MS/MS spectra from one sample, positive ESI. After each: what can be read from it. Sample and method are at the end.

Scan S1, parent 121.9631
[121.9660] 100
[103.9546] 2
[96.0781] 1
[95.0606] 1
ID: Reads as inorganic or metal-containing ion. A better scan would help confirm this. tR 535 s.

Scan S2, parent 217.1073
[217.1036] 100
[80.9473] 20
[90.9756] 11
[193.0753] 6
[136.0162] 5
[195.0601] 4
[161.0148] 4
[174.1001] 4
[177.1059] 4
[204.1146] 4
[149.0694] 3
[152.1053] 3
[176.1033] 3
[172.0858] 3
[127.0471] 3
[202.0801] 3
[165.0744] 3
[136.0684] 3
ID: Reads as inorganic or metal-containing ion. A better scan would help confirm this. tR 538 s.

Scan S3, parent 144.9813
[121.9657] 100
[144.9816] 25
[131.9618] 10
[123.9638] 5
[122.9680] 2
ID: Reads as inorganic or metal-containing ion. tR 539 s.

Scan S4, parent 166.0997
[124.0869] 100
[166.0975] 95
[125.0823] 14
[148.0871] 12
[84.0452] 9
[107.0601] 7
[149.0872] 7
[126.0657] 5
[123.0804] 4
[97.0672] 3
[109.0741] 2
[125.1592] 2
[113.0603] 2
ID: Not annotated. tR 541 s.

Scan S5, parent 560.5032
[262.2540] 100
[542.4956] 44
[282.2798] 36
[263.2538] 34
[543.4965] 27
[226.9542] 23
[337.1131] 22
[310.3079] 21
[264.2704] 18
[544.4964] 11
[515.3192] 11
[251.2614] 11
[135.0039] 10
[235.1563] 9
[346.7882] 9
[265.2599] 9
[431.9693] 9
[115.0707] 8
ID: Tentative composition C36H66NO3+. tR 541 s.

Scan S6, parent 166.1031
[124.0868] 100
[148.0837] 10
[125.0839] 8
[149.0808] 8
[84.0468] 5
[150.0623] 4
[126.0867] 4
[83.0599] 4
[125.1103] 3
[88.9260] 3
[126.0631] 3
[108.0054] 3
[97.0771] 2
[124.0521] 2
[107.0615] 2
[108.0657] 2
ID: Unassigned. tR 542 s.

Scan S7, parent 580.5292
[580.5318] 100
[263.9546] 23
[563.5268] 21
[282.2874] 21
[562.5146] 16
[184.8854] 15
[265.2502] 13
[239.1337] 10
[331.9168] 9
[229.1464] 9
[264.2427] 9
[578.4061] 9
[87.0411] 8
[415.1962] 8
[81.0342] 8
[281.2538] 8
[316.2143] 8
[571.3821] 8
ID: Ion formula C36H70NO4+; adduct and structure open. A better scan would help confirm this. tR 542 s.

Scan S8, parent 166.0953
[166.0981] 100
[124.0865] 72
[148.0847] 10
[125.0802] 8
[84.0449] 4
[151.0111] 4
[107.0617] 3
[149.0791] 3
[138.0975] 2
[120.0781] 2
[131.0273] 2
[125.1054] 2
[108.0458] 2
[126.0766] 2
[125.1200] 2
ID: Mass differences fit H2O to 148.0847. Fragments with one fitting formula: 124.0865 C6H10N3+. tR 544 s.

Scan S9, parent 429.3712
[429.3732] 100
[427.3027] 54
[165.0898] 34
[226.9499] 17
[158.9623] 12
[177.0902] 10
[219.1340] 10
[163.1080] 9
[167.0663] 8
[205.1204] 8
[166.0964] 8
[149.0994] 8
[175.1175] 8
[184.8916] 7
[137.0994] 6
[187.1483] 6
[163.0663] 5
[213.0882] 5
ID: Ion formula C29H49O2+; adduct and structure open. A better scan would help confirm this. tR 545 s.

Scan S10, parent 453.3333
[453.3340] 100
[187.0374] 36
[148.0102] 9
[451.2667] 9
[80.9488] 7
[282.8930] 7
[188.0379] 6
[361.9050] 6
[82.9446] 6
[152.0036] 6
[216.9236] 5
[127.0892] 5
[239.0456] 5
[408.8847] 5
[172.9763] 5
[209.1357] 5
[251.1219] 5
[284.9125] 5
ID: Tentative composition C28H46NaO3+. A better scan would help confirm this. tR 546 s.

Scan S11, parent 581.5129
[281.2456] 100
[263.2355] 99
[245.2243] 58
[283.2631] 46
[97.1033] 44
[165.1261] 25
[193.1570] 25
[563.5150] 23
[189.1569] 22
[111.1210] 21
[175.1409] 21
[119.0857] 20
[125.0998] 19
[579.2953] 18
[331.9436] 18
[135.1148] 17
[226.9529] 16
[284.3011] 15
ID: Ion formula C36H69O5+; adduct and structure open. tR 546 s.

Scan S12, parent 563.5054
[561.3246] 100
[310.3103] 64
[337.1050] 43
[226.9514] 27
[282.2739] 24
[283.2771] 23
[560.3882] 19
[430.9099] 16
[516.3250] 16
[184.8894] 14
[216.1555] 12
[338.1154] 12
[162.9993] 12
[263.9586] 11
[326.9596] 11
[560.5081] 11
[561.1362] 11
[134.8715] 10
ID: Tentative composition C36H67O4+. A better scan would help confirm this. Much of the strong signal is not assigned to this ion. tR 548 s.

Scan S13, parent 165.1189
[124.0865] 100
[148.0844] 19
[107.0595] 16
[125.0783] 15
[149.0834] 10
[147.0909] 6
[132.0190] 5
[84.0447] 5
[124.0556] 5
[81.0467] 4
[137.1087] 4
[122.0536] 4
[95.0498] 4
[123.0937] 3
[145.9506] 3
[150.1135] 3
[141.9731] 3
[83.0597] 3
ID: Not annotated. tR 550 s.

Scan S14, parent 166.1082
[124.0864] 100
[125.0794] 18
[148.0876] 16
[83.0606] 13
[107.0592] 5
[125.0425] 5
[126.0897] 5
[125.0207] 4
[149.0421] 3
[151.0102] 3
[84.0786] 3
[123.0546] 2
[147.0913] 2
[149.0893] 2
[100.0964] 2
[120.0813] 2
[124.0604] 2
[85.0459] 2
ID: Fragments with one fitting formula: 124.0864 C6H10N3+, 83.0606 C4H7N2+. tR 551 s.

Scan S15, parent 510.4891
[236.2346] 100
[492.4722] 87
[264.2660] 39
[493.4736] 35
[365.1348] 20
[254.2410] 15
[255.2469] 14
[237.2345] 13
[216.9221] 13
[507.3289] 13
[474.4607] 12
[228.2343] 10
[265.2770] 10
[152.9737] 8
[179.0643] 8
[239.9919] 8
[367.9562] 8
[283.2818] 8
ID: Tentative composition C32H64NO3+. Much of the strong signal is not assigned to this ion. tR 552 s.

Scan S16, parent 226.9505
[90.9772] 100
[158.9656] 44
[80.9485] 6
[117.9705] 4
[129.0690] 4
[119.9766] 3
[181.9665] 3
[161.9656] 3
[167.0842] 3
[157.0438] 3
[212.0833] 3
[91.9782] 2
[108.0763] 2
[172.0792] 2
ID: Reads as inorganic or metal-containing ion. tR 554 s.

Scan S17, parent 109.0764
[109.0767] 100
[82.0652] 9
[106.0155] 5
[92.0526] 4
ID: Tentative composition C6H9N2+. tR 558 s.
Peaks: 82.0652 = C5H8N+ loss of HCN; 109.0767 = C6H9N2+ precursor
Structure candidates for C6H8N2 [M+H]+, most likely first: 27% 2,5-dimethylpyrazine, Cc1cnc(C)cn1; 73% other

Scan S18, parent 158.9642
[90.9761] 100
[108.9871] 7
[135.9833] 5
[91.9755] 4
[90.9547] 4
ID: Reads as inorganic or metal-containing ion. tR 559 s.

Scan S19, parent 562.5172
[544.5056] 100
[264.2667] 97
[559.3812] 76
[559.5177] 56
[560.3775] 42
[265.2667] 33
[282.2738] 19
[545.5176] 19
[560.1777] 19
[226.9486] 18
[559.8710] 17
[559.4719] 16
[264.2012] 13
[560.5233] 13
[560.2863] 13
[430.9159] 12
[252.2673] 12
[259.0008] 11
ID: Tentative composition C36H68NO3+. tR 561 s.

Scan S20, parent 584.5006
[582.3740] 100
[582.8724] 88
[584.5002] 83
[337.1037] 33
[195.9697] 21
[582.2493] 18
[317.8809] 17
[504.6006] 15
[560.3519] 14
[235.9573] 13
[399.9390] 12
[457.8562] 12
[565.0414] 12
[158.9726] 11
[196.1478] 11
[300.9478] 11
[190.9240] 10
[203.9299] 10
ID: Ion formula C36H67NNaO3+; adduct and structure open. This ion alone may not settle the call. Much of the strong signal is not assigned to this ion. tR 561 s.

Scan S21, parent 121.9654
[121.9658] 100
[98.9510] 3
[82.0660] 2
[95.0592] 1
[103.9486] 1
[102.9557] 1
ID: Reads as inorganic or metal-containing ion. tR 563 s.

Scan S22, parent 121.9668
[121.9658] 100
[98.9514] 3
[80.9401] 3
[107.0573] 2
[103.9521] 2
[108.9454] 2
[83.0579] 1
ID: Reads as inorganic or metal-containing ion. tR 564 s.

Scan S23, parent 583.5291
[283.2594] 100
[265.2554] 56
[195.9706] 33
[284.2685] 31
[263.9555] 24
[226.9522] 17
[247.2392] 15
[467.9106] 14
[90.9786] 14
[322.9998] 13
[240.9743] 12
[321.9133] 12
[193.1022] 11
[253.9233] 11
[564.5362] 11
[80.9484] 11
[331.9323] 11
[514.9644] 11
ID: Ion formula C36H71O5+; adduct and structure open. A better scan would help confirm this. Much of the strong signal is not assigned to this ion. tR 564 s.

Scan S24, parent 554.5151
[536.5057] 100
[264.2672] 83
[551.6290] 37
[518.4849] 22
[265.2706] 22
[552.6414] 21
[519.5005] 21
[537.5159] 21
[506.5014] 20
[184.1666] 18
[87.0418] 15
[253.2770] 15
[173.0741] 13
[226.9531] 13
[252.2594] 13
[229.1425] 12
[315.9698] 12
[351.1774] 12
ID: Tentative composition C34H68NO4+. tR 564 s.

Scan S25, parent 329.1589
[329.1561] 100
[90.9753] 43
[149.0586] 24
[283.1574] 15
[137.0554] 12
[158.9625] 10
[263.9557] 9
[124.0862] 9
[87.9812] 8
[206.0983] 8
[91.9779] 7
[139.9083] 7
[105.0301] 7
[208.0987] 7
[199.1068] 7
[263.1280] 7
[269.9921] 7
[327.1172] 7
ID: Fragments with one fitting formula: 124.0862 C6H10N3+. tR 565 s.

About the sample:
Sample origin: Homo sapiens
Instrument: impact
Run details: extract: ethanol-water (9:1); clinical group: healthy; material: feces; method: C18 reverse phase, ESI positive, Maxis Impact HD; time: day 12
Data set: Malawi Legume Study
